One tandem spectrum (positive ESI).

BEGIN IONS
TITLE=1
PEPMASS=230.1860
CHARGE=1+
84.0451 7 C4H6NO+
84.0821 5 C5H10N+
85.0298 4 C4H5O2+
86.0613 5 C4H8NO+
88.0771 8 C4H10NO+
100.0761 100 C5H10NO+
101.0806 4
114.0917 16 C6H12NO+
116.0721 6 C5H10NO2+
127.0882 5 C6H11N2O+
129.1041 4
145.0992 5
184.1081 9
188.9243 16
193.9327 7
206.8906 11
208.8884 6
211.9400 9
213.1591 6 C11H21N2O2+
215.0848 7
224.9043 4
230.1862 77 precursor
END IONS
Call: Ion formula probably C11H24N3O2+. Confidence 0.58. tR 0.4 min.

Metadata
Organism or sample type: Homo sapiens
MS platform: Q Exactive
Preparation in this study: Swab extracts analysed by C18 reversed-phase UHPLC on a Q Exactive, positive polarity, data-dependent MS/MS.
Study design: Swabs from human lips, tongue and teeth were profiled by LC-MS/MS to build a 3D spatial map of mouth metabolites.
Method: C18 RP-UHPLC, Q Exactive, positive mode
Material: mouth swab
Project: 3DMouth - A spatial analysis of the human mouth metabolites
